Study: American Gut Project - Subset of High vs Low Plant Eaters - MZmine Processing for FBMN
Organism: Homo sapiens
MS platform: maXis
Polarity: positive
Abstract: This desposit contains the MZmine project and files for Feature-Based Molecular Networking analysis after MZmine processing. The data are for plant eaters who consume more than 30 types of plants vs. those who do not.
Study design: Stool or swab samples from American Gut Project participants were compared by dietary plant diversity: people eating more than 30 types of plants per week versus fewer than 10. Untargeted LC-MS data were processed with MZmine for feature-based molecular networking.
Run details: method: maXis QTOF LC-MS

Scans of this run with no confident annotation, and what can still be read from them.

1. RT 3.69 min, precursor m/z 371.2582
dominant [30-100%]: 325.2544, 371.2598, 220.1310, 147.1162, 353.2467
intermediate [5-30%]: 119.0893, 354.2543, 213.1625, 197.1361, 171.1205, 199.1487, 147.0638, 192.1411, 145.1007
Ion formula probably C24H35O3+.

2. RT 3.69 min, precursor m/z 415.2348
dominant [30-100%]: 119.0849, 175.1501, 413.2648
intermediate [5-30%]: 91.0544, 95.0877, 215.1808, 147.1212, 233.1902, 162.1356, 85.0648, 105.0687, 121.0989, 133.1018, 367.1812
Fragments with one fitting formula: 133.1018 C10H13+, 119.0849 C9H11+, 105.0687 C8H9+, 91.0544 C7H7+, 85.0648 C5H9O+. Commonly read as 91.0544 (benzyl or tropylium), though other structures fit. No formula scored well. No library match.

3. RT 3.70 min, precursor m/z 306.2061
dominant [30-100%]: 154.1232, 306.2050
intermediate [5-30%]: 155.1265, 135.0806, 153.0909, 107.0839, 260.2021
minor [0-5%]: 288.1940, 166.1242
Ion formula probably C18H28NO3+. Another ion of the same compound would help confirm this.
Assigned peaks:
- 306.2050 = precursor
- 288.1940 = C18H26NO2+ (H2O lost)
- 154.1232 = C9H16NO+ (C9H12O2 lost)
- 153.0909 = C9H13O2+ (C9H15NO lost)
- 135.0806 = C9H11O+ (C9H17NO2 lost)

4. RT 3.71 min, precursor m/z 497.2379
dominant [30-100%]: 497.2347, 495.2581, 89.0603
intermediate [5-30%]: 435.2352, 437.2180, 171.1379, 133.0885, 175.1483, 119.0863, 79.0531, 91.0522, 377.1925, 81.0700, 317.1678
Losses from the precursor: C2H4O2 to 437.2180. Fragments with one fitting formula: 171.1379 C10H19O2+, 89.0603 C4H9O2+, 81.0700 C6H9+, 79.0531 C6H7+. Commonly read as 89.0603 (polyethylene glycol unit), though other structures fit. No formula scored well. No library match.

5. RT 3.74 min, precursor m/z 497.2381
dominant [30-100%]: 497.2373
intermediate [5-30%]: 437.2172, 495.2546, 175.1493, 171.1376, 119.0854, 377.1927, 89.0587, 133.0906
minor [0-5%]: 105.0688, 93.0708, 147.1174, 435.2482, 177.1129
Ion formula probably C23H38NaO10+.
Assigned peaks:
- 497.2373 = precursor
- 437.2172 = C23H33O8+ (H5NaO2 lost)
- 377.1927 = C19H30NaO6+ (C4H8O4 lost)
- 171.1376 = C10H19O2+
- 147.1174 = C11H15+
- 119.0854 = C9H11+
- 105.0688 = C8H9+
- 89.0587 = C4H9O2+

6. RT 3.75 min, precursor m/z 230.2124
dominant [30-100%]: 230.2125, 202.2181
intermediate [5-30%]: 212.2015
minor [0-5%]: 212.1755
Composition C13H28NO2+; not identified further. This scan alone may not settle the call.

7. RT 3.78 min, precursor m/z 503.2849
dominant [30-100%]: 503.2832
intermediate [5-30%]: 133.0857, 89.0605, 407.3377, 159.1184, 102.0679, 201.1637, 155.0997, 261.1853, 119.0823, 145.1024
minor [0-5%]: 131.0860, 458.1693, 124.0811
Fragments with one fitting formula: 131.0860 C10H11+. No formula scored well. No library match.

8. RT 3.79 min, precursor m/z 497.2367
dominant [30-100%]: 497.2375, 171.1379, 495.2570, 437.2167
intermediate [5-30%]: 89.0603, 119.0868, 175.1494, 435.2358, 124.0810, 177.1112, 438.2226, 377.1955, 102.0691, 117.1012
Losses from the precursor: C2H4O2 to 437.2167. Fragments with one fitting formula: 171.1379 C10H19O2+, 117.1012 C5H13N2O+, 89.0603 C4H9O2+. Commonly read as 89.0603 (polyethylene glycol unit), though other structures fit. No formula scored well. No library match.

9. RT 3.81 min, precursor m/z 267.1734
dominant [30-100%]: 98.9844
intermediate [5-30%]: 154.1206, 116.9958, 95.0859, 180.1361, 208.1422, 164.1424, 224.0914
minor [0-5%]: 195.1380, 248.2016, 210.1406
Ion formula probably C12H28O4P+. This scan alone may not settle the call.
Possible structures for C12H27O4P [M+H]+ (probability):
- Tributyl phosphate, CCCCOP(=O)(OCCCC)OCCCC 16%
- something else 84%
Assigned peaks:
- 98.9844 = H4O4P+ (C12H24 lost)
- 95.0859 = C7H11+ (C5H17O4P lost)

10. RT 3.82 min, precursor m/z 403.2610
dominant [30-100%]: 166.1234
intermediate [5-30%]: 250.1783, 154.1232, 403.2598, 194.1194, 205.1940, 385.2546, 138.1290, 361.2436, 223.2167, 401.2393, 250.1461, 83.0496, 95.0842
Fragments with one fitting formula: 154.1232 C9H16NO+, 83.0496 C5H7O+. No formula scored well. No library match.

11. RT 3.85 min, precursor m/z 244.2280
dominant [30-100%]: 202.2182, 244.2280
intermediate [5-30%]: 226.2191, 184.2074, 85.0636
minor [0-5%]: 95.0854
Ion formula probably C14H30NO2+. This scan alone may not settle the call.

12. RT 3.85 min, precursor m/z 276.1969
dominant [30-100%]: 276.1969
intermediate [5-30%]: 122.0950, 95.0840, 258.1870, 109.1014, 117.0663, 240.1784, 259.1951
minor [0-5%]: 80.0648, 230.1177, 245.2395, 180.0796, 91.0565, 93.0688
Losses from the precursor: H2O to 258.1870. Fragments with one fitting formula: 109.1014 C8H13+. No formula scored well. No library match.

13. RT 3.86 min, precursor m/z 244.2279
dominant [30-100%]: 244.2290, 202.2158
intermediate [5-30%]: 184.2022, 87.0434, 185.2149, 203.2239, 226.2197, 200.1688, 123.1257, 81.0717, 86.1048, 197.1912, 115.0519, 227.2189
Fragments with one fitting formula: 87.0434 C4H7O2+. No formula scored well. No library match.

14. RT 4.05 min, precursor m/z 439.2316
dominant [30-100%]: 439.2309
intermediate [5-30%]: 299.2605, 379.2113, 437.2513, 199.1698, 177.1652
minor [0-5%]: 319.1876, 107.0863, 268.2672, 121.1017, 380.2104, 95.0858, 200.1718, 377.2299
Ion formula probably C21H36NaO8+. This scan alone may not settle the call.

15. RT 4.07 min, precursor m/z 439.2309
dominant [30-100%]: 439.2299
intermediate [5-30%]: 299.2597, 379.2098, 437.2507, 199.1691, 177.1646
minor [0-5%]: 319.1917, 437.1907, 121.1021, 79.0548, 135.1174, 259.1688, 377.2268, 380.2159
Ion formula probably C21H36NaO8+. This scan alone may not settle the call.
